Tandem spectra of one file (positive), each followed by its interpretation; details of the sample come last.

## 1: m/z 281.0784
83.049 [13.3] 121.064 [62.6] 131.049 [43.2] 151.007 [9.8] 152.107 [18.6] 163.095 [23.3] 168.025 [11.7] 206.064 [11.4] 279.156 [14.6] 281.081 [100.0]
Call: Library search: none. No formula scored well. By mass alone: 152.107 C9H14NO+, 83.049 C5H7O+. Eluted at 4.5 min.

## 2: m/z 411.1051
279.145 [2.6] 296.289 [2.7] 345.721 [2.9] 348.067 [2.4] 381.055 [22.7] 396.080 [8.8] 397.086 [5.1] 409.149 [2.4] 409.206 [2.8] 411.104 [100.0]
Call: Composition C20H20NaO8+; not identified further. This scan alone may not settle the call. Eluted at 4.6 min.

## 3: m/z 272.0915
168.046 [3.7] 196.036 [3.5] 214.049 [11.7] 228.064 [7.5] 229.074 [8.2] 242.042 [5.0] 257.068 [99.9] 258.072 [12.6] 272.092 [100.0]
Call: C15H14NO4+; most likely C15H13NO4 as [M+H]+. No structure assigned. This scan alone may not settle the call. Eluted at 4.3 min.
Peaks:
214.049: C12H8NO3+ (loss of C3H6O)
228.064: C13H10NO3+ (loss of C2H4O)
257.068: C14H11NO4+•
272.092: precursor

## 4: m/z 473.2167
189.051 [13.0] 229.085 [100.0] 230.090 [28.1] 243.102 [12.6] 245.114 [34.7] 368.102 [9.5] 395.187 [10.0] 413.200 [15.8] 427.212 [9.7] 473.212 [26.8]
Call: Composition C26H33O8+; not identified further. This scan alone may not settle the call. Eluted at 4.7 min.

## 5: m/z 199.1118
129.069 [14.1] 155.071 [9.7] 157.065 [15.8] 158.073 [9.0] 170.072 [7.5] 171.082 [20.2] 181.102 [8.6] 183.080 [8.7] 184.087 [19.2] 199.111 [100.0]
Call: Ion formula probably C14H15O+. Eluted at 4.6 min.

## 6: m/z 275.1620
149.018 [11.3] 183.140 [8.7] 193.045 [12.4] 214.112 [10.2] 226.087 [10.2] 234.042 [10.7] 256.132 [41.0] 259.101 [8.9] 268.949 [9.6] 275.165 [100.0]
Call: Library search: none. No formula scored well. Eluted at 4.4 min.

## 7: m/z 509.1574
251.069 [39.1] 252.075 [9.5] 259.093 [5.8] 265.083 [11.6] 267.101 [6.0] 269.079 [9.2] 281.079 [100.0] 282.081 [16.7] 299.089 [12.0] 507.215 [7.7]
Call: Reads as metal adduct ion. Eluted at 4.7 min.

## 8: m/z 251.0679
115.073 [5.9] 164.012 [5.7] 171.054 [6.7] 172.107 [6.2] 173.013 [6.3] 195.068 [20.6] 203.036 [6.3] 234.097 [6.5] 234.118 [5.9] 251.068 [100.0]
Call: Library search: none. No formula scored well. By mass alone: 172.107 C7H14N3O2+. Eluted at 4.7 min.

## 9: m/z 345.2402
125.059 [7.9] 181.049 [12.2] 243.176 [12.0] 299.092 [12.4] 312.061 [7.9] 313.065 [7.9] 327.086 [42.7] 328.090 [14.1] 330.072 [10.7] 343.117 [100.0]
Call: Composition C20H34NaO3+; not identified further. This scan alone may not settle the call. Some main peaks are unassigned, so the spectrum may be mixed. Eluted at 4.8 min.

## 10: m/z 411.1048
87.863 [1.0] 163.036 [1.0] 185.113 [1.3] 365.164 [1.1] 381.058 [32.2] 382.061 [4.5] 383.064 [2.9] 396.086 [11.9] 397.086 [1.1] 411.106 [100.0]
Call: C20H20NaO8+; most likely C20H20O8 as [M+Na]+. No structure assigned. This scan alone may not settle the call. Eluted at 4.6 min.
Peaks:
381.058: C18H14NaO8+ (loss of C2H6)
411.106: precursor
Ranked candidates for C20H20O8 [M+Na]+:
Myricetin 3,7,3',4',5'-O-Methylether, COc1cc(O)c2c(=O)c(OC)c(-c3cc(OC)c(OC)c(OC)c3)oc2c1, p=0.06
Artemetin, COc1ccc(-c2oc3cc(OC)c(OC)c(O)c3c(=O)c2OC)cc1OC, p=0.06
not listed, p=0.88

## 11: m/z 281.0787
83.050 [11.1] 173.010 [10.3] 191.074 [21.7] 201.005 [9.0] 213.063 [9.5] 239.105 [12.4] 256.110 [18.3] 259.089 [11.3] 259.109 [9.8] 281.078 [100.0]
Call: Ion formula probably C15H14NaO4+. This scan alone may not settle the call. Eluted at 4.7 min.

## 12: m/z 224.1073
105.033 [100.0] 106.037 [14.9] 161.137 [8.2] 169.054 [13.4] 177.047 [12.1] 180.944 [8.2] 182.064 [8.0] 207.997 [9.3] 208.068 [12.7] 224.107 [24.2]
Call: Composition C15H14NO+; not identified further. This scan alone may not settle the call. Eluted at 4.7 min.
Peaks:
105.033: C7H5O+ (loss of C8H9N)
224.107: precursor

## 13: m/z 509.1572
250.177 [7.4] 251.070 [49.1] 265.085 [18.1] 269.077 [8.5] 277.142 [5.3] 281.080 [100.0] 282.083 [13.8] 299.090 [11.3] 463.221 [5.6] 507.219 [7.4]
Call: C29H26NaO7+; most likely C29H26O7 as [M+Na]+. No structure assigned. This scan alone may not settle the call. Eluted at 4.8 min.
Peaks:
251.070: C16H11O3+
265.085: C17H13O3+
269.077: C14H14NaO4+
281.080: C17H13O4+
299.090: C17H15O5+

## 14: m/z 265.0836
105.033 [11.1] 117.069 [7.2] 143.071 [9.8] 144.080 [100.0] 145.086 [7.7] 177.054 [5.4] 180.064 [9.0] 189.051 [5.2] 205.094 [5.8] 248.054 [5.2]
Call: Composition C15H14NaO3+; not identified further. This ion alone may not settle the call. Eluted at 4.6 min.

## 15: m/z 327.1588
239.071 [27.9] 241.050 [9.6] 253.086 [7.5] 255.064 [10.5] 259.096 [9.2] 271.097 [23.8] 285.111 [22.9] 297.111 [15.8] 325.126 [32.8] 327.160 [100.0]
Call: Ion formula probably C20H23O4+. This scan alone may not settle the call. Eluted at 4.7 min.

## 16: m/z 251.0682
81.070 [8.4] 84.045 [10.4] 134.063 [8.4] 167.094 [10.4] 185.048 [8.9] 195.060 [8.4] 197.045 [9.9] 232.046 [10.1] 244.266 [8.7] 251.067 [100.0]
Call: Composition C14H12NaO3+; not identified further. This ion alone may not settle the call. Eluted at 4.7 min.

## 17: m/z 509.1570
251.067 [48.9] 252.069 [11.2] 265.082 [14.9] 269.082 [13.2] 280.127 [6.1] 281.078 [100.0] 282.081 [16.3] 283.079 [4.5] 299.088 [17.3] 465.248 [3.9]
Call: C29H26NaO7+; most likely C29H26O7 as [M+Na]+. No structure assigned. This scan alone may not settle the call. Eluted at 4.7 min.
Peaks:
251.067: C14H12NaO3+
265.082: C15H14NaO3+
281.078: C15H14NaO4+
283.079: C11H16NaO7+
299.088: C15H16NaO5+

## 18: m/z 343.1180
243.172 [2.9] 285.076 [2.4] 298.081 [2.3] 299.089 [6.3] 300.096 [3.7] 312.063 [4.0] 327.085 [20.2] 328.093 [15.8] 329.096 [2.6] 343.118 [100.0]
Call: [M+H]+ of C19H18O6; probably COc1cc(OC)c2c(=O)cc(-c3ccc(OC)c(OC)c3)oc2c1 or a near isomer. Likely class: Flavonoids. Eluted at 4.8 min.
Peaks:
285.076: C16H13O5+ (loss of C3H6O)
299.089: C17H15O5+ (loss of C2H4O)
327.085: C18H15O6+ (loss of CH4)
328.093: C18H16O6+•
343.118: precursor
Ranked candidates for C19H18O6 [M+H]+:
COc1cc(OC)c2c(=O)cc(-c3ccc(OC)c(OC)c3)oc2c1, p=0.43
not listed, p=0.57

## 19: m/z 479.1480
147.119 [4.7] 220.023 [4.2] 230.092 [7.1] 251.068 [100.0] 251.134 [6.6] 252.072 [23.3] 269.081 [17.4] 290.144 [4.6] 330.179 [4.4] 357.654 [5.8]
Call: Ion formula probably C28H24NaO6+. This scan alone may not settle the call. Eluted at 4.8 min.
Peaks:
251.068: C14H12NaO3+

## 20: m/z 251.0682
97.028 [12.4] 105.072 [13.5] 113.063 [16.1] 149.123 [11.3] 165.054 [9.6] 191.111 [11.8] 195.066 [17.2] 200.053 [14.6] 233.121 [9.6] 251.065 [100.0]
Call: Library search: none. No formula scored well. By mass alone: 97.028 C5H5O2+. Eluted at 4.7 min.

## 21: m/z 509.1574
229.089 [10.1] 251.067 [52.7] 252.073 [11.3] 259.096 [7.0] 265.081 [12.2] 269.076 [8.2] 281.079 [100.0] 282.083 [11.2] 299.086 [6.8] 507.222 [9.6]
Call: C29H26NaO7+; most likely C29H26O7 as [M+Na]+. No structure assigned. This scan alone may not settle the call. Eluted at 4.7 min.
Peaks:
251.067: C14H12NaO3+
259.096: C15H15O4+

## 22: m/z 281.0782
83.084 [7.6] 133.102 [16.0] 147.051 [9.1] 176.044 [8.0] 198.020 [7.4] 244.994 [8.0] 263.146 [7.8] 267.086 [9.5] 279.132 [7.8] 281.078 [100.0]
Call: Ion formula probably C15H14NaO4+. May be an in-source fragment. Eluted at 4.7 min.

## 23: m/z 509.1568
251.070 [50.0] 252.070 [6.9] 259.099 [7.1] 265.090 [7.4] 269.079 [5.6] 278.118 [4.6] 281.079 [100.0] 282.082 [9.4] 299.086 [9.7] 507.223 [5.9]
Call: Ion formula probably C29H26NaO7+. This ion alone may not settle the call. Eluted at 4.6 min.
Peaks:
251.070: C16H11O3+
281.079: C17H13O4+

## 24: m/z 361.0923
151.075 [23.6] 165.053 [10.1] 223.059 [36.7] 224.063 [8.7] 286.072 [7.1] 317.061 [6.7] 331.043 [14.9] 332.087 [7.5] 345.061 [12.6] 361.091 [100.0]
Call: Ion formula probably C18H17O8+. Eluted at 4.5 min.

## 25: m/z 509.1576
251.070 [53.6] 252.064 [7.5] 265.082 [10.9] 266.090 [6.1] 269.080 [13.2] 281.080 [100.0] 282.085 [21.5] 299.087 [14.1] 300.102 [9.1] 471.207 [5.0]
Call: [M+K]+ of C26H30O8; probably Limonin, CC1(C)OC2CC(=O)OCC23C1CC(=O)C1(C)C3CCC2(C)C(c3ccoc3)OC(=O)C3OC321 or a near isomer. This ion alone may not settle the call. Eluted at 4.8 min.
Peaks:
251.070: C16H11O3+
265.082: C12H18KO4+
269.080: C16H13O4+
281.080: C17H13O4+
299.087: C12H20KO6+

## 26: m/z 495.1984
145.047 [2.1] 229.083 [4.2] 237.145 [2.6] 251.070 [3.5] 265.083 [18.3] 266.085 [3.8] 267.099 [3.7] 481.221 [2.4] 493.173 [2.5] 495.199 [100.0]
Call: Ion formula probably C26H32NaO8+. This scan alone may not settle the call. Eluted at 4.6 min.
Peaks:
145.047: C4H10NaO4+
229.083: C12H14NaO3+
237.145: C12H22NaO3+
251.070: C16H11O3+
265.083: C15H14NaO3+
495.199: precursor

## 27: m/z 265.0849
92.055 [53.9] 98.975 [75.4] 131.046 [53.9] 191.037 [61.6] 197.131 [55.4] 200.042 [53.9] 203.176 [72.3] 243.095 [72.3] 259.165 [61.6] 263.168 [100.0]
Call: Ion formula probably C15H14NaO3+. This ion alone may not settle the call. Eluted at 4.6 min.

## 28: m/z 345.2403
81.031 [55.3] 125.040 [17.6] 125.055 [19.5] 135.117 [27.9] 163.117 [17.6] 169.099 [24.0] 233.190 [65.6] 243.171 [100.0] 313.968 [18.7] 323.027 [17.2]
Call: Ion formula probably C20H34NaO3+. Eluted at 4.3 min.

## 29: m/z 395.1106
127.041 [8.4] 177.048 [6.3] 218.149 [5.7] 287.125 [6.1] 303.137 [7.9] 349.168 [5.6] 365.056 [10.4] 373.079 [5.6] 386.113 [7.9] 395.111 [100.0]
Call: Ion formula probably C20H20NaO7+. This scan alone may not settle the call. Eluted at 4.6 min.

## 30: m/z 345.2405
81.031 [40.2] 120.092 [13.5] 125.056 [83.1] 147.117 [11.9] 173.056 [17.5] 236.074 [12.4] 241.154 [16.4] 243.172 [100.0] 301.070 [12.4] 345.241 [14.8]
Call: Ion formula probably C20H34NaO3+. This scan alone may not settle the call. Eluted at 4.6 min.
Peaks:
81.031: C3H6NaO+
125.056: C5H10NaO2+
147.117: C11H15+ (loss of C9H19NaO3)
173.056: C9H10NaO2+ (loss of C11H24O)
243.172: C15H24NaO+ (loss of C5H10O2)
345.241: precursor

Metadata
Source: Citrus sinensis
MS platform: maXis 4G
Preparation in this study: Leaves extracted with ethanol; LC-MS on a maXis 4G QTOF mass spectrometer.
Method: maXis 4G LC-MS
Material: leaf
Extract: ethanol
Title: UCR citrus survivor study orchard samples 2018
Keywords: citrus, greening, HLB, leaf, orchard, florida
